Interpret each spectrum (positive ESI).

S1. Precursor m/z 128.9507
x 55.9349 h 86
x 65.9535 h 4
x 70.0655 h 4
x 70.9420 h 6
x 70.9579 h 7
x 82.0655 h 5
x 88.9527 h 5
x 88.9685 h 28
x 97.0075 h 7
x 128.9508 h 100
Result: Reads as inorganic or metal-containing ion. Retention 1.7 min.

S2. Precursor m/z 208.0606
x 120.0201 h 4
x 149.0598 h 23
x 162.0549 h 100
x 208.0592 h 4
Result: C10H10NO4+; most likely C10H9NO4 as [M+H]+. No structure assigned. Retention 2.0 min.
Peaks:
m/z 208.0592 precursor
m/z 162.0549 C9H8NO2+ loss of CH2O2
m/z 149.0598 C9H9O2+ loss of CHNO2

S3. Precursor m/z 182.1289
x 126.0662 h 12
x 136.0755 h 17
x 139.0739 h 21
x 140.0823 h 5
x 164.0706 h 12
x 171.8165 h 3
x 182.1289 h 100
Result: C9H16N3O+; most likely C9H15N3O as [M+H]+. No structure assigned. Retention 2.4 min.
Peaks:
m/z 182.1289 precursor
m/z 140.0823 C6H10N3O+ loss of C3H6
m/z 139.0739 C6H9N3O+•
m/z 136.0755 C8H10NO+ loss of CH6N2
m/z 126.0662 C5H8N3O+ loss of C4H8

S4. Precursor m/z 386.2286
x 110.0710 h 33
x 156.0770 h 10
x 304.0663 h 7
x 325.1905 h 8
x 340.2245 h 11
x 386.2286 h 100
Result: Ion formula probably C18H32N3O6+. Likely class: Carboxylic acids and derivatives. A better scan would help confirm this. Retention 1.6 min.
Peaks:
m/z 386.2286 precursor
m/z 340.2245 C17H30N3O4+ loss of CH2O2
m/z 156.0770 C6H10N3O2+
m/z 110.0710 C5H8N3+

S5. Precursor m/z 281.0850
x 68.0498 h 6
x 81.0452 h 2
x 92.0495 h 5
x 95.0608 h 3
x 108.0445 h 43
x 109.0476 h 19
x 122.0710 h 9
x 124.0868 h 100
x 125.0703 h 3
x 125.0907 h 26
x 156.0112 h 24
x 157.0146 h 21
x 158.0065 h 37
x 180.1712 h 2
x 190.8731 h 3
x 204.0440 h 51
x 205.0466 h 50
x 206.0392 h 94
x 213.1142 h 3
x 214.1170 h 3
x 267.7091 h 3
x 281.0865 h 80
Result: Low-mass fragments fit 124.0868 C6H10N3+, 122.0710 C6H8N3+, 68.0498 C4H6N+. Formula: undetermined. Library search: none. Retention 2.4 min.

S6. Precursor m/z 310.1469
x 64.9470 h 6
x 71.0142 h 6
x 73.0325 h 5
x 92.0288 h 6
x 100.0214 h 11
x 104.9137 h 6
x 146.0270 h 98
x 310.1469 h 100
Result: Ion formula probably C16H24NO3S+. A better scan would help confirm this. Retention 1.9 min.
Possible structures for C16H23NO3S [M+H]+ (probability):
CCC(C)(C)c1ccc(OCC2NC(C(=O)O)CS2)cc1 (0.16)
Cc1ccc(C(C)(C)C)c(OCC2NC(C(=O)O)CS2)c1 (0.05)
something else (0.79)
Peaks:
m/z 310.1469 precursor
m/z 146.0270 C5H8NO2S+
m/z 100.0214 C4H6NS+

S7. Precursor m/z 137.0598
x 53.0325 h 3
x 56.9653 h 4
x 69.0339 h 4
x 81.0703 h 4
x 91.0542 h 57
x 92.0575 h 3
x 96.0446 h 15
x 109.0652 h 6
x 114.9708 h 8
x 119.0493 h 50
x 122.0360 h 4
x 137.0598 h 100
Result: [M+H]+ of C8H8O2; best candidate, uncertain: Phenylacetic acid, O=C(O)Cc1ccccc1. Retention 2.1 min.
Possible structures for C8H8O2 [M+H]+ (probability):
Phenylacetic acid, O=C(O)Cc1ccccc1 (0.62)
2'-Hydroxyacetophenone, CC(=O)c1ccccc1O (0.03)
something else (0.35)
Peaks:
m/z 137.0598 precursor
m/z 119.0493 C8H7O+ loss of H2O
m/z 109.0652 C7H9O+ loss of CO
m/z 91.0542 C7H7+ loss of CH2O2
m/z 81.0703 C6H9+ loss of C2O2
m/z 69.0339 C4H5O+ loss of C4H4O

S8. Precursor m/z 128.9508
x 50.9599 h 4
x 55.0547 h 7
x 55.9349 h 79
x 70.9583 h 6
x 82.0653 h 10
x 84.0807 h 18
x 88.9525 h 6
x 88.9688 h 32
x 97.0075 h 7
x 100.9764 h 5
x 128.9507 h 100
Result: Reads as inorganic or metal-containing ion. Retention 2.2 min.

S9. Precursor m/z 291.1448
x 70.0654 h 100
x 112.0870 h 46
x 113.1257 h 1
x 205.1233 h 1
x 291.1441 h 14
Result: Ion formula probably C14H19N4O3+. A better scan would help confirm this. Retention 2.3 min.
Peaks:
m/z 291.1441 precursor
m/z 112.0870 C5H10N3+
m/z 70.0654 C4H8N+

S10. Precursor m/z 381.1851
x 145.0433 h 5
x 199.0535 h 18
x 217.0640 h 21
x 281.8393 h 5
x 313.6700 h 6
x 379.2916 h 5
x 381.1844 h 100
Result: Candidate ion formulas, none certain: C27H25O2+, score 0.28. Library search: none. Retention 2.3 min.

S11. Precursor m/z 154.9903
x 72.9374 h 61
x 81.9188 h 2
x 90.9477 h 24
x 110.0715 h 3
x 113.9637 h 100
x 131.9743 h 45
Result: Reads as inorganic or metal-containing ion. Retention 2.0 min.

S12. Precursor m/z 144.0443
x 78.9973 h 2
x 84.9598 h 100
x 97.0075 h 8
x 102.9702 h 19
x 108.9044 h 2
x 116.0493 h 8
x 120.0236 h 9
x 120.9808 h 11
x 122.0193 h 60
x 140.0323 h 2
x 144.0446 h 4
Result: Ion formula probably C9H6NO+. A better scan would help confirm this. Much of the strong signal is not assigned to this ion. Retention 1.6 min.

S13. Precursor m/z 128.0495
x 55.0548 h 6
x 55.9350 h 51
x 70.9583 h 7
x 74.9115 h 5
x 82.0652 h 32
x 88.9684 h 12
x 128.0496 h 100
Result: Ion formula probably C9H6N+. Another ion of the same compound would help confirm this. Retention 2.3 min.

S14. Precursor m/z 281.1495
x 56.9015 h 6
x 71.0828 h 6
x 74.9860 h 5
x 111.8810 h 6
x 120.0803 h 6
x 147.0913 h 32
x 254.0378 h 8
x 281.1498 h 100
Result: Ion formula probably C14H21N2O4+. A better scan would help confirm this. Retention 2.2 min.
Peaks:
m/z 281.1498 precursor
m/z 147.0913 C9H11N2+
m/z 120.0803 C8H10N+

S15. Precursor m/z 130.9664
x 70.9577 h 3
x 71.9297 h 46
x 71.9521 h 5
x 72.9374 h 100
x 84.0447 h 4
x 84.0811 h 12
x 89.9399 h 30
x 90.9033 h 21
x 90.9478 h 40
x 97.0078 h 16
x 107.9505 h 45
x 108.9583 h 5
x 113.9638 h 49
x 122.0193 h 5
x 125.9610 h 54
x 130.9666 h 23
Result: Reads as inorganic or metal-containing ion. Retention 1.7 min.

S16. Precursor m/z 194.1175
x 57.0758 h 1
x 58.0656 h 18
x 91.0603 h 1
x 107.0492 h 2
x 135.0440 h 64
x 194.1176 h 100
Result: [M]+ of C11H16NO2; best candidate, uncertain: (4-carboxyphenyl)methyl-trimethylazanium, C[N+](C)(C)Cc1ccc(C(=O)O)cc1. Retention 1.6 min.
Possible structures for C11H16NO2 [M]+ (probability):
(4-carboxyphenyl)methyl-trimethylazanium, C[N+](C)(C)Cc1ccc(C(=O)O)cc1 (0.58)
(3-carboxyphenyl)methyl-trimethylazanium, C[N+](C)(C)Cc1cccc(C(=O)O)c1 (0.06)
something else (0.36)
Peaks:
m/z 194.1176 precursor
m/z 135.0440 C8H7O2+ loss of C3H9N
m/z 58.0656 C3H8N+

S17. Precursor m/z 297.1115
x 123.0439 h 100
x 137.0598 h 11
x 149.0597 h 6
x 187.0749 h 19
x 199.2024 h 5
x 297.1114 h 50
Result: C18H17O4+; most likely C18H16O4 as [M+H]+. No structure assigned. Retention 2.4 min.
Possible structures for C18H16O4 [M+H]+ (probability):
5,6,6a,7-tetrahydrobenzo[a]anthracene-3,4,9,10-tetrol, Oc1cc2c(cc1O)CC1CCc3c(ccc(O)c3O)C1=C2 (0.40)
5,6,11,12-tetrahydrotetracene-1,4,7,10-tetrol, Oc1ccc(O)c2c1CC1=C(C2)Cc2c(O)ccc(O)c2C1 (0.05)
something else (0.55)
Peaks:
m/z 297.1114 precursor
m/z 187.0749 C12H11O2+
m/z 149.0597 C9H9O2+
m/z 137.0598 C8H9O2+
m/z 123.0439 C7H7O2+

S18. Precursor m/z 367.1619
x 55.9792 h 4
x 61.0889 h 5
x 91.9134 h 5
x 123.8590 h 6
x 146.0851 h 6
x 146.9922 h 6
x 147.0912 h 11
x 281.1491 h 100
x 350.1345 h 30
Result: Low-mass fragments fit 147.0912 C9H11N2+. Candidate ion formulas, none certain: C16H23N4O6+, score 0.18. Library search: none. Retention 2.3 min.

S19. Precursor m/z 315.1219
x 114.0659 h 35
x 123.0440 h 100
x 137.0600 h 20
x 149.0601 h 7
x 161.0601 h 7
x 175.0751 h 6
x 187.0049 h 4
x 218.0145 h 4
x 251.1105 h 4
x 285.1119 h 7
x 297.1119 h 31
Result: Ion formula probably C18H19O5+. Another ion of the same compound would help confirm this. Retention 2.4 min.
Peaks:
m/z 297.1119 C18H17O4+ loss of H2O
m/z 285.1119 C17H17O4+ loss of CH2O
m/z 175.0751 C11H11O2+
m/z 161.0601 C10H9O2+
m/z 149.0601 C9H9O2+
m/z 137.0600 C8H9O2+
m/z 123.0440 C7H7O2+

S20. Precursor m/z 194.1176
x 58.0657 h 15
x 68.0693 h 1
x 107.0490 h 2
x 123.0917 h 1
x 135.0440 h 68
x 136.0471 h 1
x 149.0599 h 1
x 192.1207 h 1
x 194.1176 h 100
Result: [M]+ of C11H16NO2; best candidate, uncertain: (4-carboxyphenyl)methyl-trimethylazanium, C[N+](C)(C)Cc1ccc(C(=O)O)cc1. Retention 2.1 min.
Possible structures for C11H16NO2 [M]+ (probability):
(4-carboxyphenyl)methyl-trimethylazanium, C[N+](C)(C)Cc1ccc(C(=O)O)cc1 (0.58)
(3-carboxyphenyl)methyl-trimethylazanium, C[N+](C)(C)Cc1cccc(C(=O)O)c1 (0.06)
something else (0.36)
Peaks:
m/z 194.1176 precursor
m/z 135.0440 C8H7O2+ loss of C3H9N
m/z 58.0657 C3H8N+

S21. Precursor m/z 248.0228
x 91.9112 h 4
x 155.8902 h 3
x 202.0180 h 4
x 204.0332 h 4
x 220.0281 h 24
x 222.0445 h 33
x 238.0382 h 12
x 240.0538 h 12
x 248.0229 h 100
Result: Likely calcium adduct ion: CaC10H10NO4+. Retention 2.4 min.

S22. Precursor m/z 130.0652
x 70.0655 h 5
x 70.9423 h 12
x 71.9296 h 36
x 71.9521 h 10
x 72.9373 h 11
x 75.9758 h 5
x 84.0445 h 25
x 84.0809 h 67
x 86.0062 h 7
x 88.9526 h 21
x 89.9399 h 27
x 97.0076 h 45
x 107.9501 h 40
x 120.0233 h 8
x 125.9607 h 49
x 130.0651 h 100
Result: Ion formula probably C9H8N+. Possibly formed in the source. Much of the strong signal is not assigned to this ion. Retention 2.2 min.

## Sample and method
Species: Mus musculus
Acquired on: Q Exactive
Study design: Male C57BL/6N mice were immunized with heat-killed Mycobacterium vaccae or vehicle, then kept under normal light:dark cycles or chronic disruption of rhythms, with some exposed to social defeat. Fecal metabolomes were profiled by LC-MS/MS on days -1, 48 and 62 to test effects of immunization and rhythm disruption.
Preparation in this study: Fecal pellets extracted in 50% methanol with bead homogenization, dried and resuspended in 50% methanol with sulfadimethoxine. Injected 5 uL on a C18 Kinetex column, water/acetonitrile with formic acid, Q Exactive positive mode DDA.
Run details: time: day -1; setting: chronic disruption of rhythms; latitude and longitude as deposited: 40.10 N, 107.25 W; strain: C57BL/6N; social defeat: SHC; treatment: vehicle (borate-buffered saline); method: C18 reverse phase, positive mode, Q Exactive; material: feces
Dataset: ONR Primary - Stool
